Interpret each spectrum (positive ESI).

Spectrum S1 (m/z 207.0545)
194.069	0.038
191.063	0.043
190.031	0.185
188.121	0.038
180.064	0.205
179.059	1.000 = C12H7N2+
175.065	0.043
170.057	0.041
162.054	0.068
154.045	0.042
153.044	0.121
152.046	0.221
150.062	0.047
147.011	0.040
132.998	0.072
127.090	0.048
125.045	0.052
120.042	0.042
109.076	0.039
104.992	0.050
70.997	0.197
The ion is C13H7N2O+. A better scan would help confirm this. Eluted at 4.4 min.
Candidates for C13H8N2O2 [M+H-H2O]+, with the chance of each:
0.30 phenazine-1-carboxylic acid, O=C(O)c1cccc2nc3ccccc3nc12
0.70 something else

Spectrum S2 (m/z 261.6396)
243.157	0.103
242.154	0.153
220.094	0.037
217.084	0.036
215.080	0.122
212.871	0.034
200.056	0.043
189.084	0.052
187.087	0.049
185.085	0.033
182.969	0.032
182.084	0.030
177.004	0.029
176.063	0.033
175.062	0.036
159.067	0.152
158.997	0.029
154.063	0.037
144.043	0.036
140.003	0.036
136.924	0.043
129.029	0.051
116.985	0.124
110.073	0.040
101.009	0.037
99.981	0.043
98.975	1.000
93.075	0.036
Reads as inorganic or metal-containing ion. A better scan would help confirm this. Eluted at 4.6 min.

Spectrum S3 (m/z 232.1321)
232.132	0.608 = C14H18NO2+ (precursor)
187.095	0.074
186.091	0.298 = C12H12NO+
175.063	0.024
173.081	0.050
172.075	0.206 = C11H10NO+
162.054	0.164 = C9H8NO2+
160.071	0.073
159.067	1.000 = C10H9NO+•
158.059	0.164 = C10H8NO+
144.044	0.124 = C9H6NO+
130.064	0.036
116.050	0.022
[M+H]+ of C14H17NO2; best candidate, uncertain: 1-hydroxy-2-pentylquinolin-4-one, CCCCCc1cc(=O)c2ccccc2n1O. Eluted at 4.5 min.
Candidates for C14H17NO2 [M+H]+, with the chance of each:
0.59 1-hydroxy-2-pentylquinolin-4-one, CCCCCc1cc(=O)c2ccccc2n1O
0.41 something else

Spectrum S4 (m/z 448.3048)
413.289	0.209
412.285	0.808 = C26H38NO3+
338.258	0.208
337.252	1.000 = C24H33O+
320.243	0.114
319.241	0.455 = C24H31+
295.241	0.111 = C22H31+
263.180	0.117
255.178	0.104
241.197	0.282
237.162	0.101 = C18H21+
229.157	0.111 = C16H21O+
227.177	0.140
227.142	0.237 = C16H19O+
225.161	0.211
223.149	0.151
213.161	0.425
209.131	0.487 = C16H17+
199.148	0.268 = C15H19+
197.132	0.133 = C15H17+
189.127	0.105 = C13H17O+
185.131	0.216
177.128	0.102
159.117	0.246 = C12H15+
158.080	0.344 = C7H12NO3+
145.100	0.141 = C11H13+
119.086	0.100
95.087	0.186
[M+H-H2O]+ of C26H43NO6; best candidate, uncertain: glycocholic acid, CC(CCC(=O)NCC(=O)O)C1CCC2C3C(O)CC4CC(O)CCC4(C)C3CC(O)C12C. Likely class: Steroids and steroid derivatives. Eluted at 4.7 min.
Candidates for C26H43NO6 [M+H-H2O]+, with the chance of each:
0.67 glycocholic acid, CC(CCC(=O)NCC(=O)O)C1CCC2C3C(O)CC4CC(O)CCC4(C)C3CC(O)C12C
0.03 CC(CCC(=O)NCC(=O)O)C1CCC2C3(O)CCC4CC(O)CCC4(C)C3CC(O)C12C
0.30 something else

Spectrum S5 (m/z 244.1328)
244.132	0.334 = C15H18NO2+ (precursor)
228.103	0.196
216.101	0.374 = C13H14NO2+
212.106	0.250 = C14H14NO+
210.097	0.137
208.166	0.122
198.188	0.122
198.091	0.262 = C13H12NO+
197.083	0.197 = C13H11NO+•
188.069	0.141 = C11H10NO2+
183.973	0.127
183.064	0.215
175.062	0.407 = C10H9NO2+•
174.055	0.226 = C10H8NO2+
173.082	0.175
172.076	0.529 = C11H10NO+
162.056	0.363
160.987	0.126
159.067	1.000 = C10H9NO+•
158.060	0.719 = C10H8NO+
144.044	0.666 = C9H6NO+
143.019	0.173
132.045	0.254
131.084	0.126
130.064	0.191
120.045	0.127
101.974	0.140
101.009	0.202
Likely formula C15H17NO2 ([M+H]+, ion C15H18NO2+). Eluted at 4.5 min.

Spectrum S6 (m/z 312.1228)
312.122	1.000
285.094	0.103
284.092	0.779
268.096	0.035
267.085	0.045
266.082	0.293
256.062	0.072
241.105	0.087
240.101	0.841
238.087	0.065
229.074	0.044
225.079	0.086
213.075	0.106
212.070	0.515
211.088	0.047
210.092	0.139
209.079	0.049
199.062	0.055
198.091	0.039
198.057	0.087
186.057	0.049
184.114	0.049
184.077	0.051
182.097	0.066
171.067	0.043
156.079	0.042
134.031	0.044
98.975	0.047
The ion is C18H18NO4+. A better scan would help confirm this. Eluted at 4.5 min.

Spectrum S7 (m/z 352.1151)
352.115	1.000 = C18H19NNaO5+ (precursor)
335.109	0.045
334.105	0.341 = C18H17NNaO4+
324.085	0.078
312.125	0.031
309.194	0.013
306.092	0.015
296.068	0.016
271.056	0.012
269.025	0.013
256.965	0.014
253.046	0.017 = C13H10NaO4+
248.941	0.013
232.170	0.018
229.041	0.013
219.021	0.027
212.070	0.012
211.088	0.023
208.058	0.023 = C8H11NNaO4+
207.056	0.046
190.093	0.015
186.998	0.015
186.086	0.012
174.090	0.012
162.106	0.019
134.060	0.016 = C8H8NO+
128.075	0.022
98.976	0.033
The ion is C18H19NNaO5+. A better scan would help confirm this. Eluted at 4.5 min.

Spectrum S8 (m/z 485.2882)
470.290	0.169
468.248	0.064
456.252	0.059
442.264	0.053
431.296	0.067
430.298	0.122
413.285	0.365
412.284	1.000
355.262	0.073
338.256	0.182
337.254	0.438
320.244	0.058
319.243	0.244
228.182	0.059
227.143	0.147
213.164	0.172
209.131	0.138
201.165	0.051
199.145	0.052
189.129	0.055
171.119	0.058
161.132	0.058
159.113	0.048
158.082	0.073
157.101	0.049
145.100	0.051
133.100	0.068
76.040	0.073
Ion formula probably C29H41O6+. This spectrum alone may not be enough to confirm it. Eluted at 4.6 min.

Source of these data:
Sample origin: Pseudomonas aeruginosa
MS platform: impact
Run details: medium: SCFM3 artificial sputum medium; setting: static 24-well plate, 37 C; strain: PAO1; time: 72 h; porcine gastric mucin % w/v: 0.5
Project: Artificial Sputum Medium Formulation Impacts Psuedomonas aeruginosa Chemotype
